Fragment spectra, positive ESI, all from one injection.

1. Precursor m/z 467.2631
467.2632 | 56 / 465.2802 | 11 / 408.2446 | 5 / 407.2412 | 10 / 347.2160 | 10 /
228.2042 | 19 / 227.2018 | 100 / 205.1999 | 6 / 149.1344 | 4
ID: Ion formula probably C23H40NaO8+. This scan alone may not settle the call. Observed at 6.4 min.

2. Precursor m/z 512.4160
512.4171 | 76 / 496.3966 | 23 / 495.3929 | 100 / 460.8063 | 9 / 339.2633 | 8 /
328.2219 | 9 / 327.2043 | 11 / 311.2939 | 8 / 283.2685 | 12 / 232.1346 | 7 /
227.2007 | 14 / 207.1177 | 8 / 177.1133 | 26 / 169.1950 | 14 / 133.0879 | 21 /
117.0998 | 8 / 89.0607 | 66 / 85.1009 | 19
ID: The ion is C26H58NO8+. This scan alone may not settle the call. Observed at 6.6 min.

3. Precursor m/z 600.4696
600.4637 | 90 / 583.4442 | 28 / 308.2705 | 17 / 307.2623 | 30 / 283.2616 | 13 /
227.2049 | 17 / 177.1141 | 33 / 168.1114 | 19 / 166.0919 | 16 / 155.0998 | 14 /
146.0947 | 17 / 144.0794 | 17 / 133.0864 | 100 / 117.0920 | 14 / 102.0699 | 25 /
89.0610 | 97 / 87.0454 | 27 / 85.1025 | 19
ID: The ion is C30H66NO10+. This scan alone may not settle the call. Observed at 6.6 min.

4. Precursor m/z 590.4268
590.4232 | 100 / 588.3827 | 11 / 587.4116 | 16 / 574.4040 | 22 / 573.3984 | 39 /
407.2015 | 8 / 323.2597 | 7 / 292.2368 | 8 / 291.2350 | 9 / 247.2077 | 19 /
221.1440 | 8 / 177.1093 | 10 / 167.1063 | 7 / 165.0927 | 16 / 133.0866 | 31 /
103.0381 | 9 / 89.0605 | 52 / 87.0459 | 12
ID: Tentatively CCCCCCCCCc1ccc(OCCOCCOCCOCCOCCOCCOCCOCCO)cc1 or a related isomer (C31H56O9, [M+NH4]+). This scan alone may not settle the call. Observed at 6.4 min.
Peak formulas, by exact mass: 590.4232 C31H60NO9+ (precursor) | 573.3984 C31H57O9+ (NH3 lost) | 323.2597 C23H33N+• | 167.1063 C10H15O2+ | 103.0381 C4H7O3+
Chance of each structure for C31H56O9 [M+NH4]+: CCCCCCCCCc1ccc(OCCOCCOCCOCCOCCOCCOCCOCCO)cc1: 38% | CCCCCCC(C)(C)c1ccc(OCCOCCOCCOCCOCCOCCOCCOCCO)cc1: 18% | CCCCCCCCCc1ccccc1OCCOCCOCCOCCOCCOCCOCCOCCO: 4% | CCC(C)CCC(CC)c1ccc(OCCOCCOCCOCCOCCOCCOCCOCCO)cc1: 3% | something else: 37%

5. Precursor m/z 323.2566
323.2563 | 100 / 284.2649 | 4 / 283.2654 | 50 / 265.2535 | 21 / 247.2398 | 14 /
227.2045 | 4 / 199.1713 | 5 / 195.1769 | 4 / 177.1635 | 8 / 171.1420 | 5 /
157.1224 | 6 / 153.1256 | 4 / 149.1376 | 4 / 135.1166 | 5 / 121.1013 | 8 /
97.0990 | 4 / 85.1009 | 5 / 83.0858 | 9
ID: Ion formula probably C18H36NaO3+. Observed at 6.5 min.
Peak formulas, by exact mass: 323.2563 C18H36NaO3+ (precursor) | 265.2535 C18H33O+ (H3NaO2 lost) | 177.1635 C13H21+ (C5H15NaO3 lost) | 157.1224 C9H17O2+ (C9H19NaO lost) | 153.1256 C8H18NaO+ (C10H18O2 lost) | 135.1166 C10H15+ (C8H21NaO3 lost) | 121.1013 C9H13+ | 85.1009 C6H13+ | 83.0858 C6H11+

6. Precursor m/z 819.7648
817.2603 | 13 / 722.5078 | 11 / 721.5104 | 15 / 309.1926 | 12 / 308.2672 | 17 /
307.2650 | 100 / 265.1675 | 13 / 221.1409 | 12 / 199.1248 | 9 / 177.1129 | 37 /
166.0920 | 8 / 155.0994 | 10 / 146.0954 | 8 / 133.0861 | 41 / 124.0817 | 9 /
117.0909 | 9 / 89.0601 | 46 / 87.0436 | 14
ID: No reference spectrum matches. Formula: undetermined. Small ions: 146.0954 C10H12N+, 89.0601 C4H9O2+, 87.0436 C4H7O2+. Possible markers: 89.0601 (polyethylene glycol unit). Observed at 6.5 min.

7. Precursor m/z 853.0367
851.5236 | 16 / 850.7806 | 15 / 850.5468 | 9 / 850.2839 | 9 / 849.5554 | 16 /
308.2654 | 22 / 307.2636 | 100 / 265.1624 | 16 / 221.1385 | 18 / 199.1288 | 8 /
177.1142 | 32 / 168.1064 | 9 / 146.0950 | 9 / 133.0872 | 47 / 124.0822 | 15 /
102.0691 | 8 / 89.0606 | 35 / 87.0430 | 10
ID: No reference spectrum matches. Formula: undetermined. Small ions: 89.0606 C4H9O2+, 87.0430 C4H7O2+. Possible markers: 89.0606 (polyethylene glycol unit). Observed at 6.5 min.

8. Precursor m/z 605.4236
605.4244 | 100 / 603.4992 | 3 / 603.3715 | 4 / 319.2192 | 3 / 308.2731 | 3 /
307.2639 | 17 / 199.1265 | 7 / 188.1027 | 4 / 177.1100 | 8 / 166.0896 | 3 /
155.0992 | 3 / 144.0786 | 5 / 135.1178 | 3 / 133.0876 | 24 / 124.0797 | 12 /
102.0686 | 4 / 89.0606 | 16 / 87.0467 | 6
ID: Ion formula probably C30H62NaO10+. This scan alone may not settle the call. Observed at 6.6 min.

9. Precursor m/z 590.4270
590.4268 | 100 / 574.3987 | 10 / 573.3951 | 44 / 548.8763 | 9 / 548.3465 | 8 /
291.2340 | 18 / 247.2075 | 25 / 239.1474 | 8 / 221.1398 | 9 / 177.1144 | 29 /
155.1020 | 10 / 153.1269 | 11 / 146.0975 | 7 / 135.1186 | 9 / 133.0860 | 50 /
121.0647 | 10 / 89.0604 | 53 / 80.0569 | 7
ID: Ion formula probably C31H60NO9+. Observed at 6.4 min.
Peak formulas, by exact mass: 590.4268 C31H60NO9+ (precursor) | 573.3951 C31H57O9+ (NH3 lost) | 239.1474 C10H23O6+ | 153.1269 C10H17O+ | 121.0647 C8H9O+

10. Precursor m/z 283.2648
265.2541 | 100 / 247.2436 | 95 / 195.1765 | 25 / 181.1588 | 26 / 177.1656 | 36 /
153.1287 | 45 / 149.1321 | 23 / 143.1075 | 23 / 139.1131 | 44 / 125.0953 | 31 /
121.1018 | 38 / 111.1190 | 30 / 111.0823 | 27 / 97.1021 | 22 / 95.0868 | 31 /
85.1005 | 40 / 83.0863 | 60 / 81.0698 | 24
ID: The ion is C18H35O2+. This scan alone may not settle the call. Observed at 6.4 min.

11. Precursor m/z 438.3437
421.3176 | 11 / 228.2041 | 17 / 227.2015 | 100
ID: [M+NH4]+ of C22H44O7; probably CCCCCCCCCCCC(=O)OCCOCCOCCOCCOCCO or a near isomer. Likely class: Fatty Acyls. Observed at 6.3 min.
Peak formulas, by exact mass: 421.3176 C22H45O7+ (NH3 lost) | 227.2015 C14H27O2+
Chance of each structure for C22H44O7 [M+NH4]+: CCCCCCCCCCCC(=O)OCCOCCOCCOCCOCCO: 75% | something else: 25%

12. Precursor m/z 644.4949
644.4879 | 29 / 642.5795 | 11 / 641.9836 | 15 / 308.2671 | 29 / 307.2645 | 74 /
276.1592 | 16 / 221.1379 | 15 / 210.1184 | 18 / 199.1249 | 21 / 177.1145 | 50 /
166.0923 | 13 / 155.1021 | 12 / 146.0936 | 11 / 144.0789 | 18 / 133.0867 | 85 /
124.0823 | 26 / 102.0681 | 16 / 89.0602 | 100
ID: Ion formula probably C32H70NO11+. Likely class: Organooxygen compounds. Observed at 6.6 min.
Peak formulas, by exact mass: 644.4879 C32H70NO11+ (precursor) | 307.2645 C20H35O2+ | 276.1592 C16H22NO3+ | 89.0602 C4H9O2+

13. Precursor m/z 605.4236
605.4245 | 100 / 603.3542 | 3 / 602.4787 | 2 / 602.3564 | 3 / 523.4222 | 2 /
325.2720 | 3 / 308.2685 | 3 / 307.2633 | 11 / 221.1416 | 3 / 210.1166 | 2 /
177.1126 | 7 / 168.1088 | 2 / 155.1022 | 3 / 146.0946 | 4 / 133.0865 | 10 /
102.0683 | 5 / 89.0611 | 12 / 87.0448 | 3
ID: Ion formula probably C30H62NaO10+. Observed at 6.6 min.

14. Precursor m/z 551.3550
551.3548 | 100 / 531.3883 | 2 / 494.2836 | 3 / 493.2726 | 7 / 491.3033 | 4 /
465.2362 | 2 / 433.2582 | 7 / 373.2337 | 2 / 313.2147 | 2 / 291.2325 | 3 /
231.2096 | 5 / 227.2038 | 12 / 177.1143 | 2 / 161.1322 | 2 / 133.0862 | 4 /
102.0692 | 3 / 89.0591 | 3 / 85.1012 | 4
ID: The ion is C29H52NaO8+. This ion alone may not settle the call. Observed at 6.4 min.

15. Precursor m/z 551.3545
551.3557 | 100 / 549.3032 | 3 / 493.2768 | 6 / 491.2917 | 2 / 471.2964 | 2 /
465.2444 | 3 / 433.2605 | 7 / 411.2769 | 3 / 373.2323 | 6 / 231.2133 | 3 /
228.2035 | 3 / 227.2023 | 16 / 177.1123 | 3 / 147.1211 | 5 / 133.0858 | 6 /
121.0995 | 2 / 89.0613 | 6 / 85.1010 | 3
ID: Ion formula probably C29H52NaO8+. This ion alone may not settle the call. Observed at 6.4 min.

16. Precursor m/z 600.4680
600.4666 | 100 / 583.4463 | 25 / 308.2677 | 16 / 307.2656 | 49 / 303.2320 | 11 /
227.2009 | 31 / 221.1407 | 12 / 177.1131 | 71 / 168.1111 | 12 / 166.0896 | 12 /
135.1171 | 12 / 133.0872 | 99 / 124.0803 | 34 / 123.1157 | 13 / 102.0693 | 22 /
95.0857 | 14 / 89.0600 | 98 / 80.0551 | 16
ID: The ion is C30H66NO10+. This scan alone may not settle the call. Observed at 6.6 min.

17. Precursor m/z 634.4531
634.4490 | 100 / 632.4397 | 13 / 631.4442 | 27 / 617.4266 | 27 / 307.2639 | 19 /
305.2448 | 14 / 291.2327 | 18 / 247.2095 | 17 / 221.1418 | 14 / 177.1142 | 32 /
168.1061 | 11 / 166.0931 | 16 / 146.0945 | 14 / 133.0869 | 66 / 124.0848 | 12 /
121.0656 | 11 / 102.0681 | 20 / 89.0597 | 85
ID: The ion is C33H64NO10+. This scan alone may not settle the call. Observed at 6.4 min.

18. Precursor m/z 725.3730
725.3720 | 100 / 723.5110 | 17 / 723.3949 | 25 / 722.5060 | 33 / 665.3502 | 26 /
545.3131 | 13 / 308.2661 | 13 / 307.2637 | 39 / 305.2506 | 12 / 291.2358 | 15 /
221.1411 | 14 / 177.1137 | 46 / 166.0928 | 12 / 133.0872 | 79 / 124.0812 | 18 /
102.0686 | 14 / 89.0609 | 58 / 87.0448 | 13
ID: Ion formula probably C35H58NaO14+. This scan alone may not settle the call. Observed at 6.4 min.

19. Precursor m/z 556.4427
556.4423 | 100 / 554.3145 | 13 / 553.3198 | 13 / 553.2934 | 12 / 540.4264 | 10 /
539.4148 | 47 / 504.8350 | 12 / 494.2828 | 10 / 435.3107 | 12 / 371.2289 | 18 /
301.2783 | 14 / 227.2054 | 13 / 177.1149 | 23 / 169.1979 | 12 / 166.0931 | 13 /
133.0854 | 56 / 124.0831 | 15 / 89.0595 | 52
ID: Ion formula probably C28H62NO9+. Likely class: Organooxygen compounds. Observed at 6.6 min.
Peak formulas, by exact mass: 556.4423 C28H62NO9+ (precursor) | 539.4148 C28H59O9+ (NH3 lost) | 371.2289 C16H35O9+ (C12H27N lost) | 89.0595 C4H9O2+

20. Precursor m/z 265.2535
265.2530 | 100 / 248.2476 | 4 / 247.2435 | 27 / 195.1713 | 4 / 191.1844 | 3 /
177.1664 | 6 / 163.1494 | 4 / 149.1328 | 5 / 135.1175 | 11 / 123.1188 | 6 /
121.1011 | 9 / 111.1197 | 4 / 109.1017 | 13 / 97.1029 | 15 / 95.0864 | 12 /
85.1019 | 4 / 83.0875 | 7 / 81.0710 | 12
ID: The ion is C18H33O+. This scan alone may not settle the call. Observed at 6.4 min.

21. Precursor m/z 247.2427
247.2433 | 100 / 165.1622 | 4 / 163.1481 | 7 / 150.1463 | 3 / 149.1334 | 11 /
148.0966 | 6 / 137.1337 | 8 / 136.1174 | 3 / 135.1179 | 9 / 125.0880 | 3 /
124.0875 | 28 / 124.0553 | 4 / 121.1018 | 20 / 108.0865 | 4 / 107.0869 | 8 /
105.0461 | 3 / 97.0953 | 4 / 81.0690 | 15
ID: Ion formula probably C18H31+. This scan alone may not settle the call. Observed at 6.5 min.

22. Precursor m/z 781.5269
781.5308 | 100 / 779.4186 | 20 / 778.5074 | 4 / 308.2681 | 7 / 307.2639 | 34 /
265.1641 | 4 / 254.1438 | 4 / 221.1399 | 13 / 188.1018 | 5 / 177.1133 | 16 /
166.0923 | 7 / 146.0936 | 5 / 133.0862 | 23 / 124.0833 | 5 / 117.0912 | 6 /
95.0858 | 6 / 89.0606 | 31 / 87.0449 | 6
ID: Ion formula probably C38H78NaO14+. This ion alone may not settle the call. Observed at 6.5 min.

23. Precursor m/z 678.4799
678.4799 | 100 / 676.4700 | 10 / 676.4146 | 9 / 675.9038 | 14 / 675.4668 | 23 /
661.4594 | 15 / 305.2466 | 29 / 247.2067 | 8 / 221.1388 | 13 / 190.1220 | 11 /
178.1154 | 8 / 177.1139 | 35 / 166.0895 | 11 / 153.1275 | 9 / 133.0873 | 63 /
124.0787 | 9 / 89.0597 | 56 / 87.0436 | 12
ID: Ion formula probably C35H68NO11+. Observed at 6.4 min.
Peak formulas, by exact mass: 678.4799 C35H68NO11+ (precursor) | 305.2466 C20H33O2+ | 247.2067 C17H27O+ | 190.1220 C12H16NO+ | 153.1275 C10H17O+ | 89.0597 C4H9O2+ | 87.0436 C4H7O2+

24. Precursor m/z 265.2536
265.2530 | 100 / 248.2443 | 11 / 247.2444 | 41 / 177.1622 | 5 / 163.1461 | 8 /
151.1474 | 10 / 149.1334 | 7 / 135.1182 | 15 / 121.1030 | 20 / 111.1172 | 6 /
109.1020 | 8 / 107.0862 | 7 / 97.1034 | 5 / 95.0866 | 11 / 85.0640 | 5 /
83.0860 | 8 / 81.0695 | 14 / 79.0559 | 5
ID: The ion is C18H33O+. This scan alone may not settle the call. Observed at 6.5 min.

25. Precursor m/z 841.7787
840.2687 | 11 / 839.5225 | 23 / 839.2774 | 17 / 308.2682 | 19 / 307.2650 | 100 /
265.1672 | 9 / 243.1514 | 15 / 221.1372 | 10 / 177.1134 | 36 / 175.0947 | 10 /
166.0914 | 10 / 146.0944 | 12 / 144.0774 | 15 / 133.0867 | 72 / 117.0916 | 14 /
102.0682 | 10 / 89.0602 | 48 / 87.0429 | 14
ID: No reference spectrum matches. Formula: undetermined. Small ions: 117.0916 C6H13O2+, 89.0602 C4H9O2+, 87.0429 C4H7O2+. Possible markers: 89.0602 (polyethylene glycol unit). Observed at 6.5 min.

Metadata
Source: Homo sapiens
Instrument: maXis
Study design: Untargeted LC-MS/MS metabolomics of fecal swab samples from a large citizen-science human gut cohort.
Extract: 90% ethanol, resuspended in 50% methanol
Clinical group: unhealthy (not otherwise specified)
Material: feces
Dataset: AmericanGut3K dataset
